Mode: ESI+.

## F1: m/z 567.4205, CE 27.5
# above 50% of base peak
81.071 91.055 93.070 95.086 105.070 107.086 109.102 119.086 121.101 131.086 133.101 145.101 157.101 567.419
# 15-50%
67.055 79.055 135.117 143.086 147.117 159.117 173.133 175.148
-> C40H55O2+; most likely C40H54O2 as [M+H]+. No structure assigned. Class: Prenol lipids.
Peak formulas, by exact mass: 67.055 = C5H7+; 79.055 = C6H7+; 81.071 = C6H9+; 91.055 = C7H7+; 93.070 = C7H9+; 95.086 = C7H11+; 105.070 = C8H9+; 107.086 = C8H11+; 109.102 = C8H13+; 119.086 = C9H11+; 121.101 = C9H13+; 131.086 = C10H11+; 133.101 = C10H13+; 135.117 = C10H15+; 143.086 = C11H11+; 145.101 = C11H13+; 147.117 = C11H15+; 157.101 = C12H13+; 159.117 = C12H15+; 173.133 = C13H17+; 175.148 = C13H19+; 567.419 = C40H55O2+ (precursor)
Candidates for C40H54O2 [M+H]+, with the chance of each: 11% Diatoxanthin, CC(C#CC1=C(C)CC(O)CC1(C)C)=CC=CC(C)=CC=CC=C(C)C=CC=C(C)C=CC1=C(C)CC(O)CC1(C)C; 89% none of these

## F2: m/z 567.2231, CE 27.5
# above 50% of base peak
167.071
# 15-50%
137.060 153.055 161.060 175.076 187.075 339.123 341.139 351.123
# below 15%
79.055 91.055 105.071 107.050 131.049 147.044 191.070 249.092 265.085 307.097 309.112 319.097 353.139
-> Best ion formula, uncertain: C31H35O10+.
Peak formulas, by exact mass: 79.055 = C6H7+; 91.055 = C7H7+; 105.071 = C8H9+; 107.050 = C7H7O+; 131.049 = C9H7O+; 137.060 = C8H9O2+; 147.044 = C9H7O2+; 153.055 = C8H9O3+; 161.060 = C10H9O2+; 167.071 = C9H11O3+; 175.076 = C11H11O2+; 187.075 = C12H11O2+; 191.070 = C11H11O3+; 249.092 = C17H13O2+; 307.097 = C19H15O4+; 309.112 = C19H17O4+; 319.097 = C20H15O4+; 339.123 = C20H19O5+; 341.139 = C20H21O5+; 351.123 = C21H19O5+; 353.139 = C21H21O5+

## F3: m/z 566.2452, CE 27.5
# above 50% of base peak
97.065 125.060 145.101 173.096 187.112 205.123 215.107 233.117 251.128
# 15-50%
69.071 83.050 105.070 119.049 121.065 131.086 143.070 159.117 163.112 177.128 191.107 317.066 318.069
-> C24H40NO14+; most likely C24H36O14 as [M+NH4]+. No structure assigned.
Peak formulas, by exact mass: 69.071 = C5H9+; 83.050 = C5H7O+; 97.065 = C6H9O+; 105.070 = C8H9+; 119.049 = C8H7O+; 121.065 = C8H9O+; 125.060 = C7H9O2+; 131.086 = C10H11+; 143.070 = C7H11O3+; 145.101 = C11H13+; 159.117 = C12H15+; 163.112 = C11H15O+; 173.096 = C12H13O+; 177.128 = C12H17O+; 187.112 = C13H15O+; 191.107 = C12H15O2+; 205.123 = C13H17O2+; 215.107 = C14H15O2+; 233.117 = C14H17O3+; 251.128 = C14H19O4+

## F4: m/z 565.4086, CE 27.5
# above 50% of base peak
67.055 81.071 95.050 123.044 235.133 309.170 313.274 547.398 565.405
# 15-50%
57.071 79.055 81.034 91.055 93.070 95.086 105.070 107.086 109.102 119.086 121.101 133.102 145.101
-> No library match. Tentative formulas, best first: C33H57O7+, score 0.86; C31H58NaO7+, score 0.11. If C33H57O7+: fragment formulas: 547.398 C33H55O6+, 313.274 C19H37O3+, 309.170 C17H25O5+, 235.133 C14H19O3+, 145.101 C11H13+, 133.102 C10H13+, 123.044 C7H7O2+, 121.101 C9H13+, 119.086 C9H11+, 109.102 C8H13+, 107.086 C8H11+, 105.070 C8H9+, 95.086 C7H11+, 95.050 C6H7O+, 93.070 C7H9+, 91.055 C7H7+, 81.071 C6H9+, 81.034 C5H5O+, 79.055 C6H7+, 67.055 C5H7+, 57.071 C4H9+. Mass differences fit H2O to 547.398.

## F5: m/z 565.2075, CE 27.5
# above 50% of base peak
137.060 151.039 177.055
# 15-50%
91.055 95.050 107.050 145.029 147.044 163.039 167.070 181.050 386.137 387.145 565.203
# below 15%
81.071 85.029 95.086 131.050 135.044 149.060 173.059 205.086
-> Best ion formula, uncertain: C31H33O10+.
Peak formulas, by exact mass: 81.071 = C6H9+; 85.029 = C4H5O2+; 91.055 = C7H7+; 95.050 = C6H7O+; 95.086 = C7H11+; 107.050 = C7H7O+; 131.050 = C9H7O+; 135.044 = C8H7O2+; 137.060 = C8H9O2+; 145.029 = C9H5O2+; 147.044 = C9H7O2+; 149.060 = C9H9O2+; 151.039 = C8H7O3+; 163.039 = C9H7O3+; 167.070 = C9H11O3+; 173.059 = C11H9O2+; 177.055 = C10H9O3+; 181.050 = C9H9O4+; 205.086 = C12H13O3+; 386.137 = C21H22O7+•; 387.145 = C21H23O7+; 565.203 = C31H33O10+ (precursor)
Candidates for C31H32O10 [M+H]+, with the chance of each: 19% COC(=O)C=Cc1ccc(OC(CO)C(Oc2ccc(C=CC(=O)OC)cc2OC)c2ccc(O)c(OC)c2)cc1; 11% COC(=O)C=Cc1ccc(OC(c2ccc(O)c(OC)c2)C(CO)Oc2ccc(C=CC(=O)OC)cc2OC)cc1; 70% none of these

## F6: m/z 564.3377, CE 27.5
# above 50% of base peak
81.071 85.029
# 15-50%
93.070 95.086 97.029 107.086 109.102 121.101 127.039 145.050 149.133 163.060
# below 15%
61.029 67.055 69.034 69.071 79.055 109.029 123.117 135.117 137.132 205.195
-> Tentatively CC(C)=CCCC(C)=CCCC(C)=CCOC1OC(CO)C(OC2OC(CO)C(O)C(O)C2O)C(O)C1O or a related isomer (C27H46O11, [M+NH4]+).
Peak formulas, by exact mass: 61.029 = C2H5O2+; 67.055 = C5H7+; 69.034 = C4H5O+; 69.071 = C5H9+; 79.055 = C6H7+; 81.071 = C6H9+; 85.029 = C4H5O2+; 93.070 = C7H9+; 95.086 = C7H11+; 97.029 = C5H5O2+; 107.086 = C8H11+; 109.029 = C6H5O2+; 109.102 = C8H13+; 121.101 = C9H13+; 123.117 = C9H15+; 127.039 = C6H7O3+; 135.117 = C10H15+; 137.132 = C10H17+; 145.050 = C6H9O4+; 149.133 = C11H17+; 163.060 = C6H11O5+; 205.195 = C15H25+
Candidates for C27H46O11 [M+NH4]+, with the chance of each: 16% CC(C)=CCCC(C)=CCCC(C)=CCOC1OC(CO)C(OC2OC(CO)C(O)C(O)C2O)C(O)C1O; 4% CC(C)=CCCC(C)=CCCC(C)=CCOC1OC(COC2OC(CO)C(O)C(O)C2O)C(O)C(O)C1O (in silico); 80% none of these

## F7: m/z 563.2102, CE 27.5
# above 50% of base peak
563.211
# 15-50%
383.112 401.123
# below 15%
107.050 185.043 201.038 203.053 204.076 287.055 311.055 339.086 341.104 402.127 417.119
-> Best ion formula, uncertain: C26H36NaO12+.

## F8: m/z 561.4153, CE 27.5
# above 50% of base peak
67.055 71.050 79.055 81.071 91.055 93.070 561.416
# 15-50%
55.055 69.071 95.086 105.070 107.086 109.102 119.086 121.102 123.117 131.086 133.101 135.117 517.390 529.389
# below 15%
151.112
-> Best ion formula, uncertain: C34H57O6+.
Peak formulas, by exact mass: 55.055 = C4H7+; 67.055 = C5H7+; 69.071 = C5H9+; 71.050 = C4H7O+; 79.055 = C6H7+; 81.071 = C6H9+; 91.055 = C7H7+; 93.070 = C7H9+; 95.086 = C7H11+; 105.070 = C8H9+; 107.086 = C8H11+; 109.102 = C8H13+; 119.086 = C9H11+; 121.102 = C9H13+; 123.117 = C9H15+; 131.086 = C10H11+; 133.101 = C10H13+; 135.117 = C10H15+; 151.112 = C10H15O+; 517.390 = C32H53O5+ (C2H4O lost); 529.389 = C33H53O5+ (CH4O lost); 561.416 = C34H57O6+ (precursor)

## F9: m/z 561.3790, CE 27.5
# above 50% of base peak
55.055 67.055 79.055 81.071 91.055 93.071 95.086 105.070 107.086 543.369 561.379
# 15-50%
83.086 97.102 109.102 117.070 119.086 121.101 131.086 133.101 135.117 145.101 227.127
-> C33H53O7+; most likely C33H52O7 as [M+H]+. No structure assigned.
Peak formulas, by exact mass: 55.055 = C4H7+; 67.055 = C5H7+; 79.055 = C6H7+; 81.071 = C6H9+; 83.086 = C6H11+; 91.055 = C7H7+; 93.071 = C7H9+; 95.086 = C7H11+; 97.102 = C7H13+; 105.070 = C8H9+; 107.086 = C8H11+; 109.102 = C8H13+; 117.070 = C9H9+; 119.086 = C9H11+; 121.101 = C9H13+; 131.086 = C10H11+; 133.101 = C10H13+; 135.117 = C10H15+; 145.101 = C11H13+; 543.369 = C33H51O6+ (H2O lost); 561.379 = C33H53O7+ (precursor)

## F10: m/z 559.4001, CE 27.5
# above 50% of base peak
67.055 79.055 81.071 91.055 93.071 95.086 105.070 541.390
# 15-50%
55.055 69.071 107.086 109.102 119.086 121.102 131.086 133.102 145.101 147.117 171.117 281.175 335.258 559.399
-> Best ion formula, uncertain: C34H55O6+.
Peak formulas, by exact mass: 55.055 = C4H7+; 67.055 = C5H7+; 69.071 = C5H9+; 79.055 = C6H7+; 81.071 = C6H9+; 91.055 = C7H7+; 93.071 = C7H9+; 95.086 = C7H11+; 105.070 = C8H9+; 107.086 = C8H11+; 109.102 = C8H13+; 119.086 = C9H11+; 121.102 = C9H13+; 131.086 = C10H11+; 133.102 = C10H13+; 145.101 = C11H13+; 147.117 = C11H15+; 171.117 = C13H15+; 281.175 = C16H25O4+; 335.258 = C21H35O3+; 541.390 = C34H53O5+ (H2O lost); 559.399 = C34H55O6+ (precursor)

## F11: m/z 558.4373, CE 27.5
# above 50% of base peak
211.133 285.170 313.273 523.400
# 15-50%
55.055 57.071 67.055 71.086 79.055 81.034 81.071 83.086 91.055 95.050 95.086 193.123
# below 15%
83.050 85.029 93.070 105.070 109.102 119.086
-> Best ion formula, uncertain: C31H60NO7+.
Peak formulas, by exact mass: 55.055 = C4H7+; 57.071 = C4H9+; 67.055 = C5H7+; 71.086 = C5H11+; 79.055 = C6H7+; 81.034 = C5H5O+; 81.071 = C6H9+; 83.050 = C5H7O+; 83.086 = C6H11+; 85.029 = C4H5O2+; 91.055 = C7H7+; 93.070 = C7H9+; 95.050 = C6H7O+; 95.086 = C7H11+; 105.070 = C8H9+; 109.102 = C8H13+; 119.086 = C9H11+; 193.123 = C12H17O2+; 211.133 = C12H19O3+; 285.170 = C15H25O5+; 313.273 = C19H37O3+; 523.400 = C31H55O6+ (H2O + NH3 lost)

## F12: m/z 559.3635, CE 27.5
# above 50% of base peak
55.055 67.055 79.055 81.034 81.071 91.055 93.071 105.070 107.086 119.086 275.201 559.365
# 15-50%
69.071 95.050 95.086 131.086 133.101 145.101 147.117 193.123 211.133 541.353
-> Best ion formula, uncertain: C33H51O7+.
Peak formulas, by exact mass: 55.055 = C4H7+; 67.055 = C5H7+; 69.071 = C5H9+; 79.055 = C6H7+; 81.034 = C5H5O+; 81.071 = C6H9+; 91.055 = C7H7+; 93.071 = C7H9+; 95.050 = C6H7O+; 95.086 = C7H11+; 105.070 = C8H9+; 107.086 = C8H11+; 119.086 = C9H11+; 131.086 = C10H11+; 133.101 = C10H13+; 145.101 = C11H13+; 147.117 = C11H15+; 193.123 = C12H17O2+; 211.133 = C12H19O3+; 275.201 = C18H27O2+; 541.353 = C33H49O6+ (H2O lost); 559.365 = C33H51O7+ (precursor)

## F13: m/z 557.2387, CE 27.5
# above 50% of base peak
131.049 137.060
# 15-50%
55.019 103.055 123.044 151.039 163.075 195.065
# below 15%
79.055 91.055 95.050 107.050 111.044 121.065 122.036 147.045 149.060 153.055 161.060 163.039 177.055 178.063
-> C30H37O10+; most likely C30H36O10 as [M+H]+. No structure assigned.
Peak formulas, by exact mass: 55.019 = C3H3O+; 79.055 = C6H7+; 91.055 = C7H7+; 95.050 = C6H7O+; 103.055 = C8H7+; 107.050 = C7H7O+; 111.044 = C6H7O2+; 121.065 = C8H9O+; 123.044 = C7H7O2+; 131.049 = C9H7O+; 137.060 = C8H9O2+; 147.045 = C9H7O2+; 149.060 = C9H9O2+; 151.039 = C8H7O3+; 153.055 = C8H9O3+; 161.060 = C10H9O2+; 163.039 = C9H7O3+; 163.075 = C10H11O2+; 177.055 = C10H9O3+; 195.065 = C10H11O4+

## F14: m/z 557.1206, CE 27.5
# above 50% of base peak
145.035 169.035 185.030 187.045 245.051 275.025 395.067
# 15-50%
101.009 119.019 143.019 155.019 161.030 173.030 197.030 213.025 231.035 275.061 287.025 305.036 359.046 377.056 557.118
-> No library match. No confident formula. Mass differences fit C6H10O5 to 395.067, C6H12O6 to 377.056.

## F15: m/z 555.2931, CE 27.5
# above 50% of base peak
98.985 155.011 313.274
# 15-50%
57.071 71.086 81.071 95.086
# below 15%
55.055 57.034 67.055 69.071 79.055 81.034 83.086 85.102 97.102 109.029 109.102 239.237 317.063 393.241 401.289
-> Likely the lipid LPI 16:0 (C25H49O12P, [M+H-H2O]+).
Peak formulas, by exact mass: 55.055 = C4H7+; 57.034 = C3H5O+; 57.071 = C4H9+; 67.055 = C5H7+; 69.071 = C5H9+; 71.086 = C5H11+; 79.055 = C6H7+; 81.034 = C5H5O+; 81.071 = C6H9+; 83.086 = C6H11+; 85.102 = C6H13+; 95.086 = C7H11+; 97.102 = C7H13+; 98.985 = H4O4P+; 109.029 = C6H5O2+; 109.102 = C8H13+; 155.011 = C3H8O5P+; 239.237 = C16H31O+; 313.274 = C19H37O3+; 317.063 = C9H18O10P+; 393.241 = C19H38O6P+; 401.289 = C22H41O6+

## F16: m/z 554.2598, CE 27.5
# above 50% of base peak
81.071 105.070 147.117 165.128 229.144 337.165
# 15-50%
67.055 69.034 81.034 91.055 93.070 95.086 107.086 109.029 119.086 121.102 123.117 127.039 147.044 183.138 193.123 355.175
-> Best ion formula, uncertain: C27H40NO11+.
Peak formulas, by exact mass: 67.055 = C5H7+; 69.034 = C4H5O+; 81.034 = C5H5O+; 81.071 = C6H9+; 91.055 = C7H7+; 93.070 = C7H9+; 95.086 = C7H11+; 105.070 = C8H9+; 107.086 = C8H11+; 109.029 = C6H5O2+; 119.086 = C9H11+; 121.102 = C9H13+; 123.117 = C9H15+; 127.039 = C6H7O3+; 147.044 = C9H7O2+; 147.117 = C11H15+; 165.128 = C11H17O+; 183.138 = C11H19O2+; 193.123 = C12H17O2+; 229.144 = C12H21O4+; 337.165 = C18H25O6+; 355.175 = C18H27O7+

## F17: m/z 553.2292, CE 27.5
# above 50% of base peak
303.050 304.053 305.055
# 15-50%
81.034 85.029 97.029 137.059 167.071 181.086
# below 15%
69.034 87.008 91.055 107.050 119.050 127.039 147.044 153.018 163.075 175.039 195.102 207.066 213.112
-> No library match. Tentative formulas, best first: C28H33N4O8+, score 0.12. Low-mass fragments fit 127.039 C6H7O3+, 107.050 C7H7O+, 97.029 C5H5O2+, 91.055 C7H7+, 87.008 C3H3O3+, 85.029 C4H5O2+, 81.034 C5H5O+.

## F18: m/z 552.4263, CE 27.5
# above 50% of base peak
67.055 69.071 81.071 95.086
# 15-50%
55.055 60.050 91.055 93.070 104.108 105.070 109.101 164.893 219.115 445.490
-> Best ion formula, uncertain: C32H58NO6+.
Peak formulas, by exact mass: 55.055 = C4H7+; 67.055 = C5H7+; 69.071 = C5H9+; 81.071 = C6H9+; 91.055 = C7H7+; 93.070 = C7H9+; 95.086 = C7H11+; 104.108 = C5H14NO+; 105.070 = C8H9+; 109.101 = C8H13+

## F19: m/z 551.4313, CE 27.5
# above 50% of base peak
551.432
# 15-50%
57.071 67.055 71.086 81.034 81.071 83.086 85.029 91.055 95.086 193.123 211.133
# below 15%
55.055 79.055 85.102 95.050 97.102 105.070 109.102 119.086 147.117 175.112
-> Best ion formula, uncertain: C33H59O6+.
Peak formulas, by exact mass: 55.055 = C4H7+; 57.071 = C4H9+; 67.055 = C5H7+; 71.086 = C5H11+; 79.055 = C6H7+; 81.034 = C5H5O+; 81.071 = C6H9+; 83.086 = C6H11+; 85.029 = C4H5O2+; 85.102 = C6H13+; 91.055 = C7H7+; 95.050 = C6H7O+; 95.086 = C7H11+; 97.102 = C7H13+; 105.070 = C8H9+; 109.102 = C8H13+; 119.086 = C9H11+; 147.117 = C11H15+; 175.112 = C12H15O+; 193.123 = C12H17O2+; 211.133 = C12H19O3+; 551.432 = C33H59O6+ (precursor)

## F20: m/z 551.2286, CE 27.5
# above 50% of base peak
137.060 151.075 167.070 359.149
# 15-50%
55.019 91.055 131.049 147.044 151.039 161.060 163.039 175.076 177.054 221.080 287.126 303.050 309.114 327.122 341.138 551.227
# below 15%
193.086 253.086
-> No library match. No confident formula. Low-mass fragments fit 91.055 C7H7+. Commonly read as 91.055 (benzyl or tropylium), though other structures fit.

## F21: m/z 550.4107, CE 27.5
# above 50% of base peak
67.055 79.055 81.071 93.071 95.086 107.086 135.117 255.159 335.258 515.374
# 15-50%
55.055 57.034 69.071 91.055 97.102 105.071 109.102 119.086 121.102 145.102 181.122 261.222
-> Best ion formula, uncertain: C32H56NO6+.
Peak formulas, by exact mass: 55.055 = C4H7+; 57.034 = C3H5O+; 67.055 = C5H7+; 69.071 = C5H9+; 79.055 = C6H7+; 81.071 = C6H9+; 91.055 = C7H7+; 93.071 = C7H9+; 95.086 = C7H11+; 97.102 = C7H13+; 105.071 = C8H9+; 107.086 = C8H11+; 109.102 = C8H13+; 119.086 = C9H11+; 121.102 = C9H13+; 135.117 = C10H15+; 145.102 = C11H13+; 181.122 = C11H17O2+; 255.159 = C14H23O4+; 261.222 = C18H29O+; 335.258 = C21H35O3+; 515.374 = C32H51O5+ (H2O + NH3 lost)

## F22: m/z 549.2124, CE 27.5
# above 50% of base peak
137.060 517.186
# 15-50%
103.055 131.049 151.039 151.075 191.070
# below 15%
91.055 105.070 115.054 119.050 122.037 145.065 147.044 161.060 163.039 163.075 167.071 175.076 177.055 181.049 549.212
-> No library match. Tentative formulas, best first: C31H33O9+, score 0.81. Top candidate: [M+H]+ of C31H32O9. If C31H33O9+: fragment formulas: 517.186 C30H29O8+, 191.070 C11H11O3+, 181.049 C9H9O4+, 177.055 C10H9O3+, 175.076 C11H11O2+, 167.071 C9H11O3+, 163.075 C10H11O2+, 163.039 C9H7O3+, 161.060 C10H9O2+, 151.075 C9H11O2+, 151.039 C8H7O3+, 147.044 C9H7O2+, 145.065 C10H9O+, 137.060 C8H9O2+, 131.049 C9H7O+, 119.050 C8H7O+, 115.054 C9H7+, 105.070 C8H9+, 103.055 C8H7+, 91.055 C7H7+. Mass differences fit CH4O to 517.186.

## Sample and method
Species named by the depositors: Rosa multiflora
MS platform: Q Exactive
Project: Reference metabolome of Rosa multiflora, several tissues, redundant spectra removed
